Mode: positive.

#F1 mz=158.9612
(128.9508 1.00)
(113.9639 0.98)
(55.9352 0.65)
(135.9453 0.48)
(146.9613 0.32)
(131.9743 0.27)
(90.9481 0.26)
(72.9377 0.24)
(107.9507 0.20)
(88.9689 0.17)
Likely inorganic or metal-containing ion. Elutes at 3 s.

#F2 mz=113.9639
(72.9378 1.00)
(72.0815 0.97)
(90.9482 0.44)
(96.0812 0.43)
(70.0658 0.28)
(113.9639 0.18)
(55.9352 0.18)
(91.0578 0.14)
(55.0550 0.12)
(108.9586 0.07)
Reads as iron adduct ion (FeC2H4NO+). This scan alone may not settle the call. Elutes at 4 s.

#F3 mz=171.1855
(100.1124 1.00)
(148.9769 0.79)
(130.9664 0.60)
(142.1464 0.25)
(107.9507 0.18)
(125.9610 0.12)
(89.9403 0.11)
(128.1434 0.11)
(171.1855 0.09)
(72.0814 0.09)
C10H23N2+; most likely C10H22N2 as [M+H]+. No structure assigned. Some main peaks are unassigned, so the spectrum may be mixed. Elutes at 4 s.

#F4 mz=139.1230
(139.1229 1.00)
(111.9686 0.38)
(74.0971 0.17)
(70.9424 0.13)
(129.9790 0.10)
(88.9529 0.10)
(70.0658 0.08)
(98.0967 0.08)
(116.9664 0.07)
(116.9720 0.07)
Best ion formula, uncertain: C8H15N2+. This spectrum alone may not be enough to confirm it. Elutes at 4 s.

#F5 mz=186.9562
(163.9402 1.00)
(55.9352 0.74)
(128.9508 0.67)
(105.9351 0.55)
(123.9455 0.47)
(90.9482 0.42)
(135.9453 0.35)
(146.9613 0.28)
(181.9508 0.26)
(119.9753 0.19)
Likely inorganic or metal-containing ion. Elutes at 5 s.

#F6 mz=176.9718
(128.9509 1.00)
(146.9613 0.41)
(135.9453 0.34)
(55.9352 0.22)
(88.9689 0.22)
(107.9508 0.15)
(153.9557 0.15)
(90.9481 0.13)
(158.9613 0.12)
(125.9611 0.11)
Likely inorganic or metal-containing ion. Elutes at 5 s.

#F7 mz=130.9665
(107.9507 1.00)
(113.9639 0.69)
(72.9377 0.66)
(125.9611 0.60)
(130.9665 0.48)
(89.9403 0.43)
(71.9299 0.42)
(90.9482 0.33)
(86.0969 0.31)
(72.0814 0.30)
Reads as iron adduct ion (FeC2H5NO2+). Elutes at 5 s.

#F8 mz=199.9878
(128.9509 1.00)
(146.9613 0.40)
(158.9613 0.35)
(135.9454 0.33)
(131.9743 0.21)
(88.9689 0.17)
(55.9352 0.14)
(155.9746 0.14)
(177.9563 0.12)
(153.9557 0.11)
Likely inorganic or metal-containing ion. Elutes at 5 s.

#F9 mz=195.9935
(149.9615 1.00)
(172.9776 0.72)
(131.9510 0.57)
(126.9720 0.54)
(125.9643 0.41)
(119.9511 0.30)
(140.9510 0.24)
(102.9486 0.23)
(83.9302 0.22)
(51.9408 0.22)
Likely inorganic or metal-containing ion. Elutes at 6 s.

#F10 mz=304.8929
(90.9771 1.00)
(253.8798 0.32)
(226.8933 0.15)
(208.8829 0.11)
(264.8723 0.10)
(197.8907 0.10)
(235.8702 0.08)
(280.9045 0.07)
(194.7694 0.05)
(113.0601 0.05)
Likely inorganic or metal-containing ion. Elutes at 6 s.

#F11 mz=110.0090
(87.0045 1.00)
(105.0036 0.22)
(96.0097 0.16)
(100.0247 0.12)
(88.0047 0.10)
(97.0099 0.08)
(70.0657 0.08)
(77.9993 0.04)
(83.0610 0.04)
Reads as magnesium adduct ion (MgC3H4NO2+). Elutes at 7 s.

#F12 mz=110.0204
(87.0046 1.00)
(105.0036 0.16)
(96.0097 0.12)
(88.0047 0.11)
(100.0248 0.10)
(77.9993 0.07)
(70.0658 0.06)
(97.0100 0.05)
Reads as magnesium adduct ion (MgC2H4N3O+). Elutes at 8 s.

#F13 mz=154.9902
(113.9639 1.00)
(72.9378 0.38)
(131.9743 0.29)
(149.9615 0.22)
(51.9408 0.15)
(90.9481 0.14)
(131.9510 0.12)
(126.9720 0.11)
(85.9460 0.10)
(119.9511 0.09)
Likely inorganic or metal-containing ion. Elutes at 9 s.

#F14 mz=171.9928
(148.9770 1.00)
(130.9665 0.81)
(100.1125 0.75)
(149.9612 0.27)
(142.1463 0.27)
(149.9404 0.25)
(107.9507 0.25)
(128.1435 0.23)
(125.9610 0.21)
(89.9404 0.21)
Likely inorganic or metal-containing ion. Elutes at 10 s.

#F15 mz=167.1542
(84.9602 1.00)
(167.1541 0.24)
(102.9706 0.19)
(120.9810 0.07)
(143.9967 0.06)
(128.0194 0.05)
Best ion formula, uncertain: C10H19N2+. This spectrum alone may not be enough to confirm it. Some main peaks are unassigned, so the spectrum may be mixed. Elutes at 12 s.

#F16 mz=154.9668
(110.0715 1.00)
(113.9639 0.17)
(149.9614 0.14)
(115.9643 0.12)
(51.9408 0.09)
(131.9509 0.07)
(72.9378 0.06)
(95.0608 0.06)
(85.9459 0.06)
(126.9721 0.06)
Likely inorganic or metal-containing ion. This scan alone may not settle the call. Elutes at 12 s.

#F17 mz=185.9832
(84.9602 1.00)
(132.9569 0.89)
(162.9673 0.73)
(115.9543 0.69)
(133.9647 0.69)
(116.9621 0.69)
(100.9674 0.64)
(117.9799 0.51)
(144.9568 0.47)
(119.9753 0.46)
Likely inorganic or metal-containing ion. Elutes at 13 s.

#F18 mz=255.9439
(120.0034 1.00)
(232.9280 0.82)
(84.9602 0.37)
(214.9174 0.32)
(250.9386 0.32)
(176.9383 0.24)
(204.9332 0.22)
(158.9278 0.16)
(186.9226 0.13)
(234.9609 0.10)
Likely inorganic or metal-containing ion. Elutes at 13 s.

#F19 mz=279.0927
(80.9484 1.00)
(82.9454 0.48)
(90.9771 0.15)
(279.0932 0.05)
Composition C18H16OP+; not identified further. This scan alone may not settle the call. Some main peaks are unassigned, so the spectrum may be mixed. Elutes at 13 s.

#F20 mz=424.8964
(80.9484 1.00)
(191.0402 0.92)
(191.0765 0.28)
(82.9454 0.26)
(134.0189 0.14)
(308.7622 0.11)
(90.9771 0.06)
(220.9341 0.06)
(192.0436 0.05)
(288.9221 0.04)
Likely inorganic or metal-containing ion. This scan alone may not settle the call. Elutes at 14 s.

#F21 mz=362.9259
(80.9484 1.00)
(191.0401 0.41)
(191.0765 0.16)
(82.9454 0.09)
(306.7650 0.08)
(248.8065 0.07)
Likely inorganic or metal-containing ion. This scan alone may not settle the call. Elutes at 15 s.

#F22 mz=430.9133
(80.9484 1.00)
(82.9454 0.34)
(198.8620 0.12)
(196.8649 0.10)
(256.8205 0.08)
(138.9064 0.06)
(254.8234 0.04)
Likely inorganic or metal-containing ion. Elutes at 15 s.

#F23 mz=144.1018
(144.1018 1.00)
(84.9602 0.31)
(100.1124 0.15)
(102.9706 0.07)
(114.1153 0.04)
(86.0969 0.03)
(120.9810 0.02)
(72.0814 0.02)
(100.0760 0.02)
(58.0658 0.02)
Best ion formula, uncertain: C7H14NO2+. Elutes at 16 s.

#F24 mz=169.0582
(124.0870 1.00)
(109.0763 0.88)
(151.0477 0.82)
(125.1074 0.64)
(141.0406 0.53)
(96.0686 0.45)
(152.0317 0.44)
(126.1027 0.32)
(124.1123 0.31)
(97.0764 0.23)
Composition C5H10N2NaO3+; not identified further. Elutes at 17 s.

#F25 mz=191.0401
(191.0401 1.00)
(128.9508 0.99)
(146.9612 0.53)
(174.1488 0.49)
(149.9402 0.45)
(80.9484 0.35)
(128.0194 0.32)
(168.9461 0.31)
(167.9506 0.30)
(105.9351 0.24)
Likely inorganic or metal-containing ion. Elutes at 17 s.

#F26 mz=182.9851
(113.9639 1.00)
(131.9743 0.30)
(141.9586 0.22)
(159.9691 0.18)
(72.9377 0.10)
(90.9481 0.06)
Likely inorganic or metal-containing ion. Elutes at 18 s.

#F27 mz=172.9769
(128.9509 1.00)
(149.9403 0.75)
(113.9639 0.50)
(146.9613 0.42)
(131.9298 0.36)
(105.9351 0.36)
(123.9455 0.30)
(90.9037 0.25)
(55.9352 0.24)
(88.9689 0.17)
Likely inorganic or metal-containing ion. Elutes at 18 s.

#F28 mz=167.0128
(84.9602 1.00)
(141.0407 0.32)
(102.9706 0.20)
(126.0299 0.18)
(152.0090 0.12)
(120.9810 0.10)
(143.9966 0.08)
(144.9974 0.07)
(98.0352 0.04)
Reads as calcium adduct ion (CaC5H7N2O2+). This scan alone may not settle the call. Elutes at 19 s.

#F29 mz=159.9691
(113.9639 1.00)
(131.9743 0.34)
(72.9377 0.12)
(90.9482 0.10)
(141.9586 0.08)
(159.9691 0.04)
Likely inorganic or metal-containing ion. Elutes at 20 s.

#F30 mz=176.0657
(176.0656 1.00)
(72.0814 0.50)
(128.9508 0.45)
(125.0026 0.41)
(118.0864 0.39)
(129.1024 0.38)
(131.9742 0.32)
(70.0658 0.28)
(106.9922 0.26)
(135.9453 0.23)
Best ion formula, uncertain: C5H10N3O4+. Possibly formed in the source. Some main peaks are unassigned, so the spectrum may be mixed. Elutes at 21 s.

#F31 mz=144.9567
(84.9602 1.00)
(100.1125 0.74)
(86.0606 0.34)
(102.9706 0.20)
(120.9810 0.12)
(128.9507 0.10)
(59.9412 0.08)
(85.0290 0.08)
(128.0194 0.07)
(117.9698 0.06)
Likely inorganic or metal-containing ion. Elutes at 21 s.

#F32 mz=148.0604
(84.0450 1.00) = C4H6NO+ (CH2O2 + H2O lost)
(130.0499 0.42) = C5H8NO3+ (H2O lost)
(102.0554 0.27) = C4H8NO2+ (CH2O2 lost)
(84.0813 0.15)
(97.0080 0.15)
(130.9664 0.14)
(88.9532 0.12)
(90.9482 0.11)
(90.9038 0.10)
(130.0079 0.08)
Likely glutamic acid, NC(CCC(=O)O)C(=O)O (C5H9NO4, [M+H]+). This scan alone may not settle the call. Elutes at 22 s.
Chance of each structure for C5H9NO4 [M+H]+: 88% glutamic acid, NC(CCC(=O)O)C(=O)O | 12% other

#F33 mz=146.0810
(86.0605 1.00) = C4H8NO+ (C2H4O2 lost)
(84.0449 0.88) = C4H6NO+ (C2H6O2 lost)
(100.1124 0.81)
(130.0499 0.66) = C5H8NO3+ (CH4 lost)
(84.0813 0.19) = C5H10N+ (CH2O3 lost)
(118.9675 0.17)
(102.0553 0.14) = C4H8NO2+ (C2H4O lost)
(100.0760 0.12) = C5H10NO+ (CH2O2 lost)
(130.0863 0.11)
(146.0811 0.11) = C6H12NO3+ (precursor)
Likely 4-acetamidobutanoate, CC(=O)NCCCC(=O)O (C6H11NO3, [M+H]+). Class: Carboxylic acids and derivatives. Elutes at 23 s.
Chance of each structure for C6H11NO3 [M+H]+: 80% 4-acetamidobutanoate, CC(=O)NCCCC(=O)O | 20% other

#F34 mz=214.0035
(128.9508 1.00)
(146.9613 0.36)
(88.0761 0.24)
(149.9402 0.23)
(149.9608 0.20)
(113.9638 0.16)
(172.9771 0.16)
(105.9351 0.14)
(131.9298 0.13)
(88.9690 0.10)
Likely inorganic or metal-containing ion. Elutes at 23 s.

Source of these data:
Species: Homo sapiens
MS platform: Q Exactive
This injection: material: blood plasma
Dataset: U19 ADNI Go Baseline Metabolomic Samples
